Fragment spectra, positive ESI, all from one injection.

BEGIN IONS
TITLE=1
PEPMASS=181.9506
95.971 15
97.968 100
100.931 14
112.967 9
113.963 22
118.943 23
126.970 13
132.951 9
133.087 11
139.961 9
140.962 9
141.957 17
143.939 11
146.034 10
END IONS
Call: Reads as inorganic or metal-containing ion. This scan alone may not settle the call. Confidence 0.78. Observed at 481 s.

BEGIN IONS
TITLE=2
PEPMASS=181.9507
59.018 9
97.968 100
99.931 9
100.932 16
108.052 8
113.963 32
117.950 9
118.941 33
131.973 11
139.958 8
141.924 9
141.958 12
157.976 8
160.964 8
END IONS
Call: Reads as inorganic or metal-containing ion. This scan alone may not settle the call. Confidence 0.78. Observed at 479 s.

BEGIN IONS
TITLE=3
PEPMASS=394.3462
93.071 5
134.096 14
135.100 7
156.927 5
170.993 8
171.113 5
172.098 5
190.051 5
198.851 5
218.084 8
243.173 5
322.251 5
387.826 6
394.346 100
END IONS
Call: Ion formula probably C28H44N+. This scan alone may not settle the call. Observed at 412 s.

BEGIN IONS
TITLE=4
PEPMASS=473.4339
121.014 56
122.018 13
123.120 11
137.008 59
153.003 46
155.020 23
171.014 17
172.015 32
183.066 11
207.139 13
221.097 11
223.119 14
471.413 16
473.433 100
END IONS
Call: Unassigned. Observed at 645 s.

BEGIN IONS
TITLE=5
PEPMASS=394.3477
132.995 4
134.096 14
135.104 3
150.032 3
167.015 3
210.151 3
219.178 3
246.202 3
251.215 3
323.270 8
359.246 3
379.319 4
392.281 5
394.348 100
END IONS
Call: Ion formula probably C28H44N+. This scan alone may not settle the call. Observed at 653 s.

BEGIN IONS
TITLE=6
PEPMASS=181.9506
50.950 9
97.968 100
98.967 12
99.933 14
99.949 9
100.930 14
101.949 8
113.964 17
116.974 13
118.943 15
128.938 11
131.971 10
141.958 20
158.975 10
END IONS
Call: Reads as inorganic or metal-containing ion. This scan alone may not settle the call. Confidence 0.78. Observed at 477 s.

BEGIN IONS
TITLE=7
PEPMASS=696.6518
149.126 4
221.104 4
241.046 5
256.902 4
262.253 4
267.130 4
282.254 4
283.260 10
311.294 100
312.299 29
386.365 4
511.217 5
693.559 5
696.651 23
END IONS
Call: Ion formula probably C43H86NO5+. Confidence 0.84. Observed at 663 s.
Assigned peaks: m/z 696.651 C43H86NO5+ (precursor) | m/z 386.365 C23H48NO3+ | m/z 311.294 C20H39O2+ | m/z 262.253 C18H32N+
Chance of each structure for C43H86NO5 [M]+: 0.30 2-hydroxyethyl-methyl-bis(2-octadecanoyloxyethyl)azanium, CCCCCCCCCCCCCCCCCC(=O)OCC[N+](C)(CCO)CCOC(=O)CCCCCCCCCCCCCCCCC | 0.70 something else

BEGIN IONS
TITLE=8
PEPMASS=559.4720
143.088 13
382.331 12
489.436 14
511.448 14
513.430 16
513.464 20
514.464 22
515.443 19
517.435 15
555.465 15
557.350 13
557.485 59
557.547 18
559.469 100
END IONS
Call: Precursor loses CH2O2 to 513.464, C2H6O to 513.430. Observed at 654 s.

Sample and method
Instrument: maXis
Run type: blank
Data set: Cave Bacteria Metabolic Profiling
MassIVE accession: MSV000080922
